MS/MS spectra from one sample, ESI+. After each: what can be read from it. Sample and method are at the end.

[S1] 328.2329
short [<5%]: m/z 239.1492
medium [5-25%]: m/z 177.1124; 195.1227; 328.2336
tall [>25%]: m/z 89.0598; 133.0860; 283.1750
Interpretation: [M+NH4]+ of C14H30O7; best candidate, uncertain: CCOCCOCCOCCOCCOCCOCCO. Class: Organooxygen compounds. Confidence 0.63. It comes off at 2.9 min.
Annotated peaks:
- m/z 89.0598 C4H9O2+
- m/z 133.0860 C6H13O3+
- m/z 177.1124 C8H17O4+
- m/z 195.1227 C8H19O5+
- m/z 239.1492 C10H23O6+ (loss of C4H11NO)
- m/z 283.1750 C12H27O7+ (loss of C2H7N)
- m/z 328.2336 C14H34NO7+ (precursor)
Candidates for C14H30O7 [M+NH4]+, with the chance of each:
- CCOCCOCCOCCOCCOCCOCCO, p=0.63
- not listed, p=0.37

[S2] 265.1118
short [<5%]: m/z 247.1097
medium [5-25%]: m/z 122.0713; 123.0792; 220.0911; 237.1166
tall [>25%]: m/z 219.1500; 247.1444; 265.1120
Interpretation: Tentative composition C12H17N4OS+. It comes off at 3.1 min.

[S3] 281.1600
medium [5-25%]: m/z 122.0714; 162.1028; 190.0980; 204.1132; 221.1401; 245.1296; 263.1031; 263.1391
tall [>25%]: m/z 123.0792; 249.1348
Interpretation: Tentative composition C12H25O7+. This spectrum alone may not be enough to confirm it. It comes off at 2.0 min.

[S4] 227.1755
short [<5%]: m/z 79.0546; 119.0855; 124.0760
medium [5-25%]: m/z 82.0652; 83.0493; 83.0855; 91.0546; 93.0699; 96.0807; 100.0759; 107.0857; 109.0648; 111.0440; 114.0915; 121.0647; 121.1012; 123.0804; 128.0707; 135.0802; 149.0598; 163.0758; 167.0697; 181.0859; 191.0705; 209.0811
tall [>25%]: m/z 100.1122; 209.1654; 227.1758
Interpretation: The ion is C12H23N2O2+. A better scan would help confirm this. Confidence 0.97. It comes off at 2.5 min.
Annotated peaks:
- m/z 79.0546 C6H7+
- m/z 82.0652 C5H8N+
- m/z 83.0493 C5H7O+
- m/z 83.0855 C6H11+
- m/z 91.0546 C7H7+
- m/z 93.0699 C7H9+
- m/z 96.0807 C6H10N+
- m/z 100.0759 C5H10NO+
- m/z 100.1122 C6H14N+
- m/z 107.0857 C8H11+
- m/z 109.0648 C7H9O+
- m/z 111.0440 C6H7O2+
- m/z 114.0915 C6H12NO+
- m/z 119.0855 C9H11+
- m/z 121.0647 C8H9O+
- m/z 121.1012 C9H13+
- m/z 123.0804 C8H11O+
- m/z 124.0760 C7H10NO+
- m/z 128.0707 C6H10NO2+ (loss of C6H13N)
- m/z 135.0802 C9H11O+ (loss of C3H12N2O)
- m/z 209.1654 C12H21N2O+ (loss of H2O)
- m/z 227.1758 C12H23N2O2+ (precursor)

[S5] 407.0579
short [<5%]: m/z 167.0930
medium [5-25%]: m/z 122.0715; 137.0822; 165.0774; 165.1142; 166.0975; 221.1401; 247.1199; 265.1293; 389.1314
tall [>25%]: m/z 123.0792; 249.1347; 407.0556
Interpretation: Small ions: 166.0975 C8H12N3O+, 165.1142 C8H13N4+, 137.0822 C6H9N4+, 122.0715 C6H8N3+. It comes off at 3.0 min.

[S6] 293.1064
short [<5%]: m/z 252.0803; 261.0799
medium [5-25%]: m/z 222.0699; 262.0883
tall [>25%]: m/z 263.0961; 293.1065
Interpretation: Mass differences fit CH2O to 263.0961. Tentative formulas, best first: C13H17N4O2S+ (83% of fragment height). It comes off at 2.4 min.

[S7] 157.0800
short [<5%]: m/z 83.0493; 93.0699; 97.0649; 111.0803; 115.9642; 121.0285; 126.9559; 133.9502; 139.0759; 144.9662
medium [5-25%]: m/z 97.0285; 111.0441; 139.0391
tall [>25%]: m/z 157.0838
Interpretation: Small ions: 93.0699 C7H9+. It comes off at 1.9 min.

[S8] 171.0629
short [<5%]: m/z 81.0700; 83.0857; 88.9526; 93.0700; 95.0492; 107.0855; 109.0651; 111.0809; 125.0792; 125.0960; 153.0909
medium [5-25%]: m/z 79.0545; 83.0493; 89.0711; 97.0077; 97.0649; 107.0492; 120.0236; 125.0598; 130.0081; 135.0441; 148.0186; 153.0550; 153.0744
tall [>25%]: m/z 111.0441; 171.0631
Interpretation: C6H12NaO4+; most likely C6H12O4 as [M+Na]+. No structure assigned. It comes off at 2.4 min.

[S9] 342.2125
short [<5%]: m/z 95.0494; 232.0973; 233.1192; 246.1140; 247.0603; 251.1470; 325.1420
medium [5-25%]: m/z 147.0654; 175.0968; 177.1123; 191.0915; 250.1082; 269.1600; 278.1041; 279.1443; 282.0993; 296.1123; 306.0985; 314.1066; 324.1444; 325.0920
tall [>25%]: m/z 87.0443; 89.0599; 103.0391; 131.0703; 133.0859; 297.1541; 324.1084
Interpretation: [M+NH4]+ of C14H28O8; a weak lead is CCOC(=O)COCCOCCOCCOCCOCCO or something close to it. Confidence 0.50. It comes off at 3.0 min.
Annotated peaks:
- m/z 87.0443 C4H7O2+
- m/z 89.0599 C4H9O2+
- m/z 95.0494 C6H7O+
- m/z 103.0391 C4H7O3+
- m/z 131.0703 C6H11O3+
- m/z 133.0859 C6H13O3+
- m/z 147.0654 C6H11O4+
- m/z 175.0968 C8H15O4+
- m/z 177.1123 C8H17O4+
- m/z 269.1600 C11H25O7+ (loss of C3H7NO)
- m/z 279.1443 C12H23O7+ (loss of C2H9NO)
- m/z 297.1541 C12H25O8+ (loss of C2H7N)
Candidates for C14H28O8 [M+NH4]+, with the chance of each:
- CCOC(=O)COCCOCCOCCOCCOCCO, p=0.42
- not listed, p=0.58

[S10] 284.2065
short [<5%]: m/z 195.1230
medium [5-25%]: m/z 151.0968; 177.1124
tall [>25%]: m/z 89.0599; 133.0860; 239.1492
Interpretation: [M+NH4]+ of C12H26O6; best candidate, uncertain: 3,6,9,12,15-Pentaoxaheptadecan-1-ol, CCOCCOCCOCCOCCOCCO. Class: Organooxygen compounds. Confidence 0.55. It comes off at 2.4 min.
Annotated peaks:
- m/z 89.0599 C4H9O2+
- m/z 133.0860 C6H13O3+
- m/z 151.0968 C6H15O4+
- m/z 195.1230 C8H19O5+ (loss of C4H11NO)
- m/z 239.1492 C10H23O6+ (loss of C2H7N)
Candidates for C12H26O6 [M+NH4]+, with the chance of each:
- 3,6,9,12,15-Pentaoxaheptadecan-1-ol, CCOCCOCCOCCOCCOCCO, p=0.55
- not listed, p=0.45

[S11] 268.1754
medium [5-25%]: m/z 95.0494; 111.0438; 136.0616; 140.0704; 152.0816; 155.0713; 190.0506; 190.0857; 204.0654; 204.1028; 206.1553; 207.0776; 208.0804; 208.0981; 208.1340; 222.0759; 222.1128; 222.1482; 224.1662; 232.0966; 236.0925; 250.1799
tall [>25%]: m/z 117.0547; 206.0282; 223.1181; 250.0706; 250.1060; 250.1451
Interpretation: The ion is C11H26NO6+. A better scan would help confirm this. It comes off at 2.7 min.

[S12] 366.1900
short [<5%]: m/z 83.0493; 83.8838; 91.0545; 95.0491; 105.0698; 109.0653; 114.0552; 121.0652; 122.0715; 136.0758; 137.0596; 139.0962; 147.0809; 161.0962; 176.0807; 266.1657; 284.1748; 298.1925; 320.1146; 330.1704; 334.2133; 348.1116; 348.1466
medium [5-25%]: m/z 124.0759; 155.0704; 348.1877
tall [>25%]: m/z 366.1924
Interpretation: Tentative composition C19H28NO6+. Confidence 0.65. It comes off at 2.9 min.
Annotated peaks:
- m/z 83.0493 C5H7O+
- m/z 91.0545 C7H7+
- m/z 95.0491 C6H7O+
- m/z 105.0698 C8H9+
- m/z 109.0653 C7H9O+
- m/z 114.0552 C5H8NO2+
- m/z 121.0652 C8H9O+
- m/z 124.0759 C7H10NO+
- m/z 136.0758 C8H10NO+
- m/z 137.0596 C8H9O2+
- m/z 147.0809 C10H11O+
- m/z 155.0704 C8H11O3+
- m/z 161.0962 C11H13O+
- m/z 330.1704 C19H24NO4+ (loss of 2 H2O)
- m/z 366.1924 C19H28NO6+ (precursor)

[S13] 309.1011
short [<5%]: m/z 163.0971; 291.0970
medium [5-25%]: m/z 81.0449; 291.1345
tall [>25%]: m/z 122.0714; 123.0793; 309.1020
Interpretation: [M+H]+ of C13H16N4O3S; best candidate, uncertain: cycotiamine, CC(=C1CCOC(=O)S1)N(C=O)Cc1cnc(C)nc1N. Confidence 0.52. It comes off at 2.0 min.
Annotated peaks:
- m/z 81.0449 C4H5N2+
- m/z 122.0714 C6H8N3+
- m/z 123.0793 C6H9N3+•
- m/z 163.0971 C8H11N4+
- m/z 309.1020 C13H17N4O3S+ (precursor)
Candidates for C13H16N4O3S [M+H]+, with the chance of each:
- cycotiamine, CC(=C1CCOC(=O)S1)N(C=O)Cc1cnc(C)nc1N, p=0.52
- not listed, p=0.48

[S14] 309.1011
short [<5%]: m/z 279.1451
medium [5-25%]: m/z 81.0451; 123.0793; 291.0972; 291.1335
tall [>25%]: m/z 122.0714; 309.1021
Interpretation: [M+H]+ of C13H16N4O3S; best candidate, uncertain: cycotiamine, CC(=C1CCOC(=O)S1)N(C=O)Cc1cnc(C)nc1N. Confidence 0.52. It comes off at 2.2 min.
Annotated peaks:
- m/z 81.0451 C4H5N2+
- m/z 122.0714 C6H8N3+
- m/z 123.0793 C6H9N3+•
- m/z 309.1021 C13H17N4O3S+ (precursor)
Candidates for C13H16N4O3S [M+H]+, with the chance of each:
- cycotiamine, CC(=C1CCOC(=O)S1)N(C=O)Cc1cnc(C)nc1N, p=0.52
- not listed, p=0.48

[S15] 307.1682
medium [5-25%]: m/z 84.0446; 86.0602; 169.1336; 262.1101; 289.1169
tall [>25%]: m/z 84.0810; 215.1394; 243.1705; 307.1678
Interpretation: Small ions: 169.1336 C9H17N2O+, 86.0602 C4H8NO+, 84.0810 C5H10N+, 84.0446 C4H6NO+. Tentative formulas, best first: C13H27N2O4S+ (75% of fragment height). It comes off at 2.5 min.

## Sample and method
Sample origin: Pseudo-nitzschia multiseries
Mass spectrometer: Q-Exactive
Study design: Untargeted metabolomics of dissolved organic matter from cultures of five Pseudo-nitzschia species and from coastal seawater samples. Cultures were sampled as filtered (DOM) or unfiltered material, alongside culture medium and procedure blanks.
Material: culture dissolved organic matter
Extract: filtered (DOM)
Study: Pseudonitzschia Metabolomes
